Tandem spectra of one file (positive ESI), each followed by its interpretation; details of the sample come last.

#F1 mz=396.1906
m/z 103.020 (4) C4H7OS+; 103.053 (2); 120.080 (100); 121.083 (9); 129.102 (2); 130.086 (33) C6H12NO2+; 131.089 (3); 141.102 (1); 147.112 (35) C6H15N2O2+; 148.115 (2); 155.118 (1); 200.139 (3); 214.086 (2); 222.095 (24) C12H16NOS+ (C7H14N2O3 lost); 223.097 (3); 231.149 (1); 248.107 (1); 250.090 (3); 294.182 (3); 307.130 (1); 394.214 (1); 396.195 (3) C19H30N3O4S+ precursor.
Call: C19H30N3O4S+; most likely C19H29N3O4S as [M+H]+. No structure assigned. Estimated probability 0.79. RT 4.9 min.

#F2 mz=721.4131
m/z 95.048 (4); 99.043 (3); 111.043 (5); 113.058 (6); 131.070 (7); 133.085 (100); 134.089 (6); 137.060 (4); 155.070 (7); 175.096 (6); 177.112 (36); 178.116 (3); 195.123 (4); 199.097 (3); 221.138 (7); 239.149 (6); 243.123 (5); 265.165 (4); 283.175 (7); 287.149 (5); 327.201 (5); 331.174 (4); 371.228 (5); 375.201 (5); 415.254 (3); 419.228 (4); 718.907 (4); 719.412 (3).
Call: Tentative formulas, best first: C39H61O12+ 0.18. RT 6.0 min.

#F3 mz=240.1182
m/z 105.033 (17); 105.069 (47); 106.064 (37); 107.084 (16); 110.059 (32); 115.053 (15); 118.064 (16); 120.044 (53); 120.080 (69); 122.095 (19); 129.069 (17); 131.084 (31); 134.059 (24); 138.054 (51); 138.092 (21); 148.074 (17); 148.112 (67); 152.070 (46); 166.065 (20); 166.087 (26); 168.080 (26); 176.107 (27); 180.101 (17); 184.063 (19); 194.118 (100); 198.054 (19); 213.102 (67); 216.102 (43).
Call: By mass alone: 138.092 C8H12NO+. RT 4.2 min.

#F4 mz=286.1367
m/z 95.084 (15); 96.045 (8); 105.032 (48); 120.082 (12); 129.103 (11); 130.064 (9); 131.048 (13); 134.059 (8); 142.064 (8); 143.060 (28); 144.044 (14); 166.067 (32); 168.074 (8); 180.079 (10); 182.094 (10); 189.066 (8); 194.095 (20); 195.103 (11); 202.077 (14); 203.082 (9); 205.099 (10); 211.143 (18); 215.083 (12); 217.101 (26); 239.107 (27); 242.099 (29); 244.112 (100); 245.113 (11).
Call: Ion formula C15H21NNaO3+; adduct and structure open. Another ion of the same compound would help confirm this. RT 7.8 min.

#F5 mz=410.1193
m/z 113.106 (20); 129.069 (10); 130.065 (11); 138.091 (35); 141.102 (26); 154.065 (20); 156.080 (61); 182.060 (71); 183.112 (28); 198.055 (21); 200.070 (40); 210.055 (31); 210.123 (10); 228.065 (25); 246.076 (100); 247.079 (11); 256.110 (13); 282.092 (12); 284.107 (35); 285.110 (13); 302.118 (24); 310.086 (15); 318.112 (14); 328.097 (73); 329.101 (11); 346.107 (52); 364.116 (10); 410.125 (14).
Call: Neutral losses: CH2O2 + H2O to 346.107. By mass alone: 113.106 C6H13N2+. Tentative formulas, best first: C14H24N3O9S+ 0.47; C18H24N3O4S2+ 0.44. RT 4.3 min.

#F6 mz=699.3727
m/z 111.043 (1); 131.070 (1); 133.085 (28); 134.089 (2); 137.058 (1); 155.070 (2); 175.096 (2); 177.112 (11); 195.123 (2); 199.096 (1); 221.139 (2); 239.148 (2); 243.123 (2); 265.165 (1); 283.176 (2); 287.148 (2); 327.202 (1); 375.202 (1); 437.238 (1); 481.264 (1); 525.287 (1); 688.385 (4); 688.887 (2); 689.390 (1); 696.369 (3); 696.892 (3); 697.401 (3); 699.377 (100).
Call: Tentative formulas, best first: C32H59O16+ 0.13; C39H55O11+ 0.13. RT 5.9 min.

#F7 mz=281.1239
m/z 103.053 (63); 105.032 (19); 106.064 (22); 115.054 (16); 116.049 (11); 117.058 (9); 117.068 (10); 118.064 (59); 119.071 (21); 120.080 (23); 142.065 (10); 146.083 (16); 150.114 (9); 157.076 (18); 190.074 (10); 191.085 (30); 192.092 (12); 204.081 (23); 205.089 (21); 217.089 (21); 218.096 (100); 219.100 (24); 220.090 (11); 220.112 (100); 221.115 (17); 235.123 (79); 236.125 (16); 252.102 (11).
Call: Neutral losses: C6H10O5 to 119.071. Tentative formulas, best first: C17H17N2O2+ 0.10. RT 5.1 min.

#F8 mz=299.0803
m/z 96.080 (3); 121.075 (3); 130.065 (10) C9H8N+ (C7H7NO2S lost); 136.098 (4); 138.036 (3); 155.060 (10) C10H7N2+ (C6H8O2S lost); 160.021 (4) C9H6NS+ (C7H9NO2 lost); 169.077 (4); 172.021 (5) C10H6NS+ (C6H9NO2 lost); 173.029 (10); 174.036 (4); 186.037 (3); 211.123 (17) C14H15N2+ (C2O2S lost); 213.048 (35) C12H9N2S+ (C4H6O2 lost); 214.055 (15); 221.107 (6) C15H13N2+ (CH2O2S lost); 222.115 (11); 223.075 (6); 223.122 (6) C15H15N2+ (CO2S lost); 226.055 (4); 227.063 (5) C13H11N2S+ (C3H4O2 lost); 236.082 (13); 240.035 (6); 255.095 (100) C15H15N2S+ (CO2 lost); 255.149 (3); 256.098 (16); 257.092 (4); 284.085 (7).
Call: Tentative composition C16H15N2O2S+. Estimated probability 0.72. RT 4.7 min.

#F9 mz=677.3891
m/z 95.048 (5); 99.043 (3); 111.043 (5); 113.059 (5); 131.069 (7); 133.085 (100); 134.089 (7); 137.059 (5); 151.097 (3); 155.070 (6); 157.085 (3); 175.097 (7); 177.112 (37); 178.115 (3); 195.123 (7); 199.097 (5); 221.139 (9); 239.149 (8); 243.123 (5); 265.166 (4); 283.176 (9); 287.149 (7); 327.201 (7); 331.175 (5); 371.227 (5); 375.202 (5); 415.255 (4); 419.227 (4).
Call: Tentative formulas, best first: C37H57O11+ 0.14. RT 5.9 min.

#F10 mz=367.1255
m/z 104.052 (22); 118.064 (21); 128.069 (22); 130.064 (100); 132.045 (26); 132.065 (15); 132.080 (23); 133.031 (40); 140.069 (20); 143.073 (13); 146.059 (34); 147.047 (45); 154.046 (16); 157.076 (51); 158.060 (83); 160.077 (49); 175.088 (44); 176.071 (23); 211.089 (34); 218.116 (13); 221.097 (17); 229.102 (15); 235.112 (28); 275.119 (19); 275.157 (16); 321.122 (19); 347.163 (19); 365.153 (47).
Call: Neutral losses: CH2O2 to 321.122. Tentative formulas, best first: C18H18F3N2O3+ 0.14; C12H23N4O7S+ 0.11. RT 4.4 min.

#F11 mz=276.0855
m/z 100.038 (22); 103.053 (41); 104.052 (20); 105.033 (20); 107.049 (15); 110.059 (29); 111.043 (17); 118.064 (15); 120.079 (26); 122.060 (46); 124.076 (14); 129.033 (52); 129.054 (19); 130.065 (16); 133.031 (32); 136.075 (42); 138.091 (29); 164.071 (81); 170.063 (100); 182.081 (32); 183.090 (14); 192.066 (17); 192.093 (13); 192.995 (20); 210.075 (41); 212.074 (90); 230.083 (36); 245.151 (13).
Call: Tentative formulas, best first: C11H18NO5S+ 0.31. RT 4.3 min.

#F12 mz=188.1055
m/z 96.957 (10); 97.968 (12); 100.931 (13); 103.054 (24) C8H7+ (C4H7NO lost); 105.033 (14) C7H5O+ (C5H9N lost); 106.063 (15) C7H8N+ (C5H6O lost); 107.059 (10); 108.081 (14) C7H10N+ (C5H4O lost); 110.059 (90) C6H8NO+ (C6H6 lost); 115.054 (32) C9H7+ (C3H7NO lost); 116.908 (11); 116.969 (11); 117.075 (13); 118.063 (20) C8H8N+ (C4H6O lost); 126.968 (25); 127.062 (11); 128.050 (10) C9H6N+ (C3H8O lost); 128.937 (21); 129.070 (12) C10H9+ (C2H5NO lost); 130.064 (100) C9H8N+ (C3H6O lost); 131.069 (12); 145.077 (11); 150.091 (12) C9H12NO+ (C3H2 lost); 151.084 (10); 156.943 (11); 163.086 (88); 164.105 (41); 188.108 (13) C12H14NO+ precursor.
Call: Tentative composition C12H14NO+. Estimated probability 0.54. RT 6.8 min.

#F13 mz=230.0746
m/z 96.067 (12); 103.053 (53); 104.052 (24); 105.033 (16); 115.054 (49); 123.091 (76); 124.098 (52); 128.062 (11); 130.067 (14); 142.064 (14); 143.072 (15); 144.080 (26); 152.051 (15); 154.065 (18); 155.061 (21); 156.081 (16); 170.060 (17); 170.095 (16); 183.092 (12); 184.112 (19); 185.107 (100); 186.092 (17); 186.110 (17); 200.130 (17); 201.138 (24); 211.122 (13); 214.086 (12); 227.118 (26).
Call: Unknown. RT 4.6 min.

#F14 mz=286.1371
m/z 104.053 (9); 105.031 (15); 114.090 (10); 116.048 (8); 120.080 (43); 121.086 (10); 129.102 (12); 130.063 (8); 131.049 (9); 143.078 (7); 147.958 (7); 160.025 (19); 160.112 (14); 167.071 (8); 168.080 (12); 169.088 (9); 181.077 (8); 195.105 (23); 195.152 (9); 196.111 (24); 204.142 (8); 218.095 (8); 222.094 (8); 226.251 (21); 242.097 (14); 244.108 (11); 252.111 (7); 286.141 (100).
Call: Tentative formulas, best first: C16H20N3S+ 0.08. RT 7.5 min.

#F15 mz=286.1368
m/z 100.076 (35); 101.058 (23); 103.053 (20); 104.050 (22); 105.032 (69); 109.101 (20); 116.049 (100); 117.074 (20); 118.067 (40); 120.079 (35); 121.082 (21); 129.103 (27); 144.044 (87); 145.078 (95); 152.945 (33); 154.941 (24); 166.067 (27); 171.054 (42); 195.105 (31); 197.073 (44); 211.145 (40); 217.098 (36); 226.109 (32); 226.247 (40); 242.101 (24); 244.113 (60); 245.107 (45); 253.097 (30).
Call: Tentative composition C15H21NNaO3+. Another ion of the same compound would help confirm this. RT 7.9 min.

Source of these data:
Source: Photorhabdus or Xenorhabdus
MS platform: impact
Preparation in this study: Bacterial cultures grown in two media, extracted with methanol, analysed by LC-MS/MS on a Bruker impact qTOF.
Material: bacterial culture extract
Method: Bruker impact qTOF LC-MS/MS
Extract: methanol
Study: PhotoXeno Thai screen
